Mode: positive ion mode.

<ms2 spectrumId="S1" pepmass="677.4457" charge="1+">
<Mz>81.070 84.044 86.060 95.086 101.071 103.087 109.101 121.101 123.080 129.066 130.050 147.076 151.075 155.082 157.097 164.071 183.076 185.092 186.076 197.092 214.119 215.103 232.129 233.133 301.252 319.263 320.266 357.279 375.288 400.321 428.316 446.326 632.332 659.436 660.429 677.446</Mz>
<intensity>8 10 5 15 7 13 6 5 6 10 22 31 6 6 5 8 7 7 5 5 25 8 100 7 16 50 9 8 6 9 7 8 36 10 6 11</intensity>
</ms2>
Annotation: By mass alone: 147.076 C5H11N2O3+, 130.050 C5H8NO3+, 129.066 C5H9N2O2+, 103.087 C4H11N2O+, 95.086 C7H11+. Retention time: 5.5 min.

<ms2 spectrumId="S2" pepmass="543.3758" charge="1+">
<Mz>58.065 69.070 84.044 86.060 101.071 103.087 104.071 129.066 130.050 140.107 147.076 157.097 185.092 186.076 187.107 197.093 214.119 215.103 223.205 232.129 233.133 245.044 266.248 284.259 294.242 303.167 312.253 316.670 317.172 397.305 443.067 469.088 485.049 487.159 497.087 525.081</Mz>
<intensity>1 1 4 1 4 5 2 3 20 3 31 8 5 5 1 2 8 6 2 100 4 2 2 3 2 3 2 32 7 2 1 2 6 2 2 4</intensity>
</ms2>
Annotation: Likely formula C27H50N4O7 ([M+H]+, ion C27H51N4O7+). Estimated probability 0.78. Retention time: 5.5 min.

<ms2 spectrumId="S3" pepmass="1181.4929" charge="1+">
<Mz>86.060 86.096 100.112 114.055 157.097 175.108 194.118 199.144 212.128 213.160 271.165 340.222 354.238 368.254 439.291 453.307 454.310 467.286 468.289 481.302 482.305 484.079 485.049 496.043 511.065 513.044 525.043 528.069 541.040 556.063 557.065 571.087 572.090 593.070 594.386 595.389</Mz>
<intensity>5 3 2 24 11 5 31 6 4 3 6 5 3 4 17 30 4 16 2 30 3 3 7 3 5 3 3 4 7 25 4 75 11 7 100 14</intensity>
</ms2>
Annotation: By mass alone: 157.097 C7H13N2O2+, 114.055 C5H8NO2+, 86.060 C4H8NO+. Retention time: 5.5 min.

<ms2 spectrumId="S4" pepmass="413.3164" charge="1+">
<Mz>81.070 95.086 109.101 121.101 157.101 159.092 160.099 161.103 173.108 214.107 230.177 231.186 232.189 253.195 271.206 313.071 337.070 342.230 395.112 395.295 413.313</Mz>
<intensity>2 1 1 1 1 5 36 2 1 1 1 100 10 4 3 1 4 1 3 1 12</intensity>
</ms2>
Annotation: Candidate ion formulas, none certain: C26H41N2O2+ 0.46. Retention time: 5.5 min.

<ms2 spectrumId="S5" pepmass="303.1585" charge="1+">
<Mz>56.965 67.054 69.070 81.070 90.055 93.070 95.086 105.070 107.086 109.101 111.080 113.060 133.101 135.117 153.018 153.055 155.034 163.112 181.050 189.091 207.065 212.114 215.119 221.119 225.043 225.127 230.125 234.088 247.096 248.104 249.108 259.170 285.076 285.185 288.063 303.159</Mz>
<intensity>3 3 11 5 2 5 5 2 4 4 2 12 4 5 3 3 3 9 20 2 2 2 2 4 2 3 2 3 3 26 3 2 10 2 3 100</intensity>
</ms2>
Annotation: Likely formula C18H22O4 ([M+H]+, ion C18H23O4+). Estimated probability 0.81. Retention time: 5.6 min.
Possible structures for C18H22O4 [M+H]+ (probability): prosolanapyrone III, CC=CC=CCCCCC=Cc1cc(OC)c(C=O)c(=O)o1 (0.33); Solanapyrone A, COc1cc(C2C(C)C=CC3CCCCC32)oc(=O)c1C=O (0.17); other (0.50)

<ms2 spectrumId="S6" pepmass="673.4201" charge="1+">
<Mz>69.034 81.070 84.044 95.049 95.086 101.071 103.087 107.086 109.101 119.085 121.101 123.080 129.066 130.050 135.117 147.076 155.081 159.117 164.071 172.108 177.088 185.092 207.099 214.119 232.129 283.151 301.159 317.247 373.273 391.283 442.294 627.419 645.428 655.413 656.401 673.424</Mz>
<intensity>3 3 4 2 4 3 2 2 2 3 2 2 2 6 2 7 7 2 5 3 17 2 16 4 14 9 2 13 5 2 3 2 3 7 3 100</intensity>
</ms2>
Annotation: By mass alone: 155.081 C7H11N2O2+, 147.076 C5H11N2O3+, 130.050 C5H8NO3+, 95.086 C7H11+, 84.044 C4H6NO+. Possible markers: 84.044 (glutamate or glutamine fragment). Retention time: 5.6 min.

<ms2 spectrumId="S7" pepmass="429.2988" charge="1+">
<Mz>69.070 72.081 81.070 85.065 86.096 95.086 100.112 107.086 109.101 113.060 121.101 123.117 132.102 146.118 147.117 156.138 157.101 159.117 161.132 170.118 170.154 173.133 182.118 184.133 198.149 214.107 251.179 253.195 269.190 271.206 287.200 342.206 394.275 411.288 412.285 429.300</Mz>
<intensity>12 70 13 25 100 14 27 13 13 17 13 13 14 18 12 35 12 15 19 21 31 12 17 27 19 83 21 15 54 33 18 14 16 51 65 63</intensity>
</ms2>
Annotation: Neutral losses: H2O to 411.288. By mass alone: 170.154 C10H20NO+, 156.138 C9H18NO+, 100.112 C6H14N+, 86.096 C5H12N+, 72.081 C4H10N+. Possible markers: 86.096 (leucine or isoleucine immonium). Retention time: 5.6 min.

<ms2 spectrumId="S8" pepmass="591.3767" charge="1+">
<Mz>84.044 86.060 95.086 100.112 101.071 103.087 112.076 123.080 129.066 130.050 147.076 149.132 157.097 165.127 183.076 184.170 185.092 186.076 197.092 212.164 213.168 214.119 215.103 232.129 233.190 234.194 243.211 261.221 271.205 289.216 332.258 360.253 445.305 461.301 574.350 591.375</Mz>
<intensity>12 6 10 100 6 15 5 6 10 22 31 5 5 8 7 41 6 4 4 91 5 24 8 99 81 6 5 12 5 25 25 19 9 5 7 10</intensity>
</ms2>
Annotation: By mass alone: 147.076 C5H11N2O3+, 130.050 C5H8NO3+, 103.087 C4H11N2O+, 100.112 C6H14N+, 84.044 C4H6NO+. Candidate ion formulas, none certain: C31H51N4O7+ 0.33. Retention time: 5.6 min.

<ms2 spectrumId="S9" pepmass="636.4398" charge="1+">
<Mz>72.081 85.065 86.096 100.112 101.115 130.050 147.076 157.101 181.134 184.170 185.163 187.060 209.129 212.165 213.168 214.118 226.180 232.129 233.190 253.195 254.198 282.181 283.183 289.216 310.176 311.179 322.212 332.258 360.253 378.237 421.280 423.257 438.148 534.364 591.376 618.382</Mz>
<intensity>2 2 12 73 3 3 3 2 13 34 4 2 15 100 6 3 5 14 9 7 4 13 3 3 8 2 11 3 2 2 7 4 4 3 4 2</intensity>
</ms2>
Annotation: By mass alone: 100.112 C6H14N+, 86.096 C5H12N+. Retention time: 5.6 min.

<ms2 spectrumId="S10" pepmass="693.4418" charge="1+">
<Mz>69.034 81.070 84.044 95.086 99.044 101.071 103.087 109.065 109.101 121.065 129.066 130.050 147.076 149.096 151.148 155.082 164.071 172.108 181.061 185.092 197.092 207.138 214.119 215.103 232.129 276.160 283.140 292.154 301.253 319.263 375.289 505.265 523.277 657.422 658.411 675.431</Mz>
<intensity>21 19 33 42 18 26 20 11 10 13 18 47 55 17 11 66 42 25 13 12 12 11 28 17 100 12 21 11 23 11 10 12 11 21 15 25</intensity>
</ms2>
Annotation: Neutral losses: H2O to 675.431, 2 H2O to 657.422. By mass alone: 155.082 C7H11N2O2+, 147.076 C5H11N2O3+, 130.050 C5H8NO3+, 95.086 C7H11+, 84.044 C4H6NO+. Possible markers: 84.044 (glutamate or glutamine fragment). Candidate ion formulas, none certain: C36H61N4O9+ 0.16. Retention time: 5.6 min.

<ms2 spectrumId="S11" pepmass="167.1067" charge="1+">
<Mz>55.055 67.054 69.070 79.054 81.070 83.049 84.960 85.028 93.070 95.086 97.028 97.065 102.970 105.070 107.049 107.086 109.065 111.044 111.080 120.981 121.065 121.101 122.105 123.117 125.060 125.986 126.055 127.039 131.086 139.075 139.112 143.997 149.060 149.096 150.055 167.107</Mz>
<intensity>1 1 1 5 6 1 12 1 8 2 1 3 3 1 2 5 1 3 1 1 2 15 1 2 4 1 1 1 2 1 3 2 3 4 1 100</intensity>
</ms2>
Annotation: Neutral losses: H2O to 149.096, C3H6 to 125.060, CH2O2 to 121.101, C2H4O2 to 107.086. Likely formula C10H14O2 ([M+H]+, ion C10H15O2+). Estimated probability 0.75. Retention time: 5.6 min.
Possible structures for C10H14O2 [M+H]+ (probability): Perillic acid, C=C(C)C1CC=C(C(=O)O)CC1 (0.20); myrtenic acid, CC1(C)C2CC=C(C(=O)O)C1C2 (0.06); other (0.74)

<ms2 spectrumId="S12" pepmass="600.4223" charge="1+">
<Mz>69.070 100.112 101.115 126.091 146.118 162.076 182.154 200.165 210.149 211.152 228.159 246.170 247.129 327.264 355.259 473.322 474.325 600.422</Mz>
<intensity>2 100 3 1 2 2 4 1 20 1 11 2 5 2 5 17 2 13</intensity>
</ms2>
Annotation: By mass alone: 100.112 C6H14N+. Candidate ion formulas, none certain: C31H58N3O8+ 0.16. Retention time: 5.6 min.

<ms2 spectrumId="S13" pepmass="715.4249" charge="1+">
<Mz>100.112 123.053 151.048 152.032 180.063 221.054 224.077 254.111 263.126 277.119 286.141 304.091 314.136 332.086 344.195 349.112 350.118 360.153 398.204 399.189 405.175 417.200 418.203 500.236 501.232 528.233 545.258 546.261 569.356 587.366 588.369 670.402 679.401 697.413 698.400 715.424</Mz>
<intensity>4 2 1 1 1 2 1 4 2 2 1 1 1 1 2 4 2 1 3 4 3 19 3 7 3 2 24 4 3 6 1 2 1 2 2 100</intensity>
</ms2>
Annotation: By mass alone: 100.112 C6H14N+. Candidate ion formulas, none certain: C36H60N4NaO9+ 0.12. Retention time: 5.6 min.

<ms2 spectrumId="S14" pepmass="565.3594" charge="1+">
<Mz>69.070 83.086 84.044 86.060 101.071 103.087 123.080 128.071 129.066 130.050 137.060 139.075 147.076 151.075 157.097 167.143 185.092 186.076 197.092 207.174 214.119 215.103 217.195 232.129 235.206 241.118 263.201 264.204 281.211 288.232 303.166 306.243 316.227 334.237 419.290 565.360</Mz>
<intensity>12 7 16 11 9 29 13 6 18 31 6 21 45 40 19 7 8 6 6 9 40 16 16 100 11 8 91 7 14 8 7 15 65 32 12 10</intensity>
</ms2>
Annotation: Likely formula C29H48N4O7 ([M+H]+, ion C29H49N4O7+). Estimated probability 0.84. Retention time: 5.6 min.

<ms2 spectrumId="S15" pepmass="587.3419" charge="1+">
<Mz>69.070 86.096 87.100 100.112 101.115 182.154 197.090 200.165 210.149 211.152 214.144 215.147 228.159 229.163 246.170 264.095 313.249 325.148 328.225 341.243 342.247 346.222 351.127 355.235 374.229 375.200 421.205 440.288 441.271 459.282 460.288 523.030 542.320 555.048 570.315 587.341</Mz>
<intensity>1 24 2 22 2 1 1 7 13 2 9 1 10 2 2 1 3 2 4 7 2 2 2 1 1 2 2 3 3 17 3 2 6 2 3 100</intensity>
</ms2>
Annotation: Neutral losses: NH3 to 570.315, CH3NO to 542.320. Likely formula C29H48N4O7 ([M+Na]+, ion C29H48N4NaO7+). This ion alone may not settle the call. Estimated probability 0.78. Retention time: 5.6 min.

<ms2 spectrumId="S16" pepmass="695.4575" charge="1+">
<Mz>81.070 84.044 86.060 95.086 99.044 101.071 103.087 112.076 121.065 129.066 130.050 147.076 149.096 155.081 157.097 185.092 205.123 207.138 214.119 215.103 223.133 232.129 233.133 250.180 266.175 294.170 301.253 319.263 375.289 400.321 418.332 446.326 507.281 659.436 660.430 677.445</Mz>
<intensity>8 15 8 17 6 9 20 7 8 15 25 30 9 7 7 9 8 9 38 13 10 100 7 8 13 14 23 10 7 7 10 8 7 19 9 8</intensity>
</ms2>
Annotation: Neutral losses: 2 H2O to 659.436. By mass alone: 147.076 C5H11N2O3+, 130.050 C5H8NO3+, 103.087 C4H11N2O+, 95.086 C7H11+, 84.044 C4H6NO+. Possible markers: 84.044 (glutamate or glutamine fragment). Candidate ion formulas, none certain: C36H63N4O9+ 0.28. Retention time: 5.7 min.

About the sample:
Organism or sample type: Alternaria
Instrument: Q Exactive
Method: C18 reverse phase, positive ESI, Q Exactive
Material: fungal culture extract
Time: 3 weeks
Extract: ethyl acetate
Data set: Chemical and Genetic Fungal Diversity
MassIVE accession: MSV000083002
